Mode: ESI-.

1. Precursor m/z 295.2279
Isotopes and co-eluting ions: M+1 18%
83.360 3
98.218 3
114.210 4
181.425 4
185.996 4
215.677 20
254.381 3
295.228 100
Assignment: Tentative composition C18H31O3-. This scan alone may not settle the call. Retention 50 s. Energy setting: 30.

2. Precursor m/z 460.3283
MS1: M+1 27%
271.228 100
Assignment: Probably CAR 16:0;O, C23H45NO5, as [M+HCOO]-. Confidence 0.72. Retention 52 s. Energy setting: 30.

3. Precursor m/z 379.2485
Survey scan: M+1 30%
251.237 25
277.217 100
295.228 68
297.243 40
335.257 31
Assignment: Losses from the precursor: CO2 to 335.257. Tentative composition C22H35O5-. Confidence 0.67. Retention 64 s. Energy setting: 30.

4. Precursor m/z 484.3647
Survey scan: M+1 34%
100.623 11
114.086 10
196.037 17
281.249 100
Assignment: Tentative composition C27H50NO6-. Confidence 0.77. Retention 104 s. Energy setting: 30.

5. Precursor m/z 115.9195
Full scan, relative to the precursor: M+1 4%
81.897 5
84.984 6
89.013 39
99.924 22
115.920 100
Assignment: Reads as inorganic or metal-containing ion. Confidence 0.65. Retention 147 s. Energy setting: 30.

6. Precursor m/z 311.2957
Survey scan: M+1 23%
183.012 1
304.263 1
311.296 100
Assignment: Composition C20H39O2-; not identified further. May be an in-source fragment. Retention 219 s. Energy setting: 30.

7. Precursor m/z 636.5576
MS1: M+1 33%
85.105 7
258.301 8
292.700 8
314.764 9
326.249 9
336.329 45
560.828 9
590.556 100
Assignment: Tentative composition C39H74NO5-. Retention 375 s. Energy setting: 30.

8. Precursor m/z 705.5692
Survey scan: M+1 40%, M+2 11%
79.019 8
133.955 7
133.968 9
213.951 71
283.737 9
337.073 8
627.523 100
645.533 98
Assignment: Losses from the precursor: C6H6 to 627.523. No confident formula. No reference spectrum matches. Retention 435 s. Energy setting: 30.

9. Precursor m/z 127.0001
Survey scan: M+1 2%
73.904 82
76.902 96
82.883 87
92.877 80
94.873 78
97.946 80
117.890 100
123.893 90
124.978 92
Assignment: Reads as inorganic or metal-containing ion. Confidence 0.65. Retention 445 s. Energy setting: 30.

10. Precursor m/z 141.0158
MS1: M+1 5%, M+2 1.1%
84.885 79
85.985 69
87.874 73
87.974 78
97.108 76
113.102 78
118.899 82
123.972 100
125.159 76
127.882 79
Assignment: Reads as inorganic or metal-containing ion. Confidence 0.65. Retention 462 s. Energy setting: 30.

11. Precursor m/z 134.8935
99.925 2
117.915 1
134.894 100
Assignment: Reads as inorganic or metal-containing ion. Confidence 0.80. Retention 527 s. Energy setting: 30.

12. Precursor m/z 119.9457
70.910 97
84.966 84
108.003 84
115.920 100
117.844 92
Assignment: Reads as inorganic or metal-containing ion. Confidence 0.65. Retention 578 s. Energy setting: 30.

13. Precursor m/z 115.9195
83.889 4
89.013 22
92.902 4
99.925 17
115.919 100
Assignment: Reads as inorganic or metal-containing ion. Confidence 0.65. Retention 587 s. Energy setting: 30.

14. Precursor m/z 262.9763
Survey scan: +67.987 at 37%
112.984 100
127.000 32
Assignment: Reads as inorganic or metal-containing ion. Confidence 0.65. Retention 645 s. Energy setting: 30.

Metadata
Source: Homo sapiens
MS platform: Thermo Q Exactive HF hybrid Orbitrap
Study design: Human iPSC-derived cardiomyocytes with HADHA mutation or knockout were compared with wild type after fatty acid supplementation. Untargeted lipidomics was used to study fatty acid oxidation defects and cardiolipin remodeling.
Method: reversed phase C18, negative mode
Time: 6 days
Genotype: HADHA knockout
Mass range: lowmz
Treatment: fatty acid supplementation
Material: iPSC-derived cardiomyocytes
Study: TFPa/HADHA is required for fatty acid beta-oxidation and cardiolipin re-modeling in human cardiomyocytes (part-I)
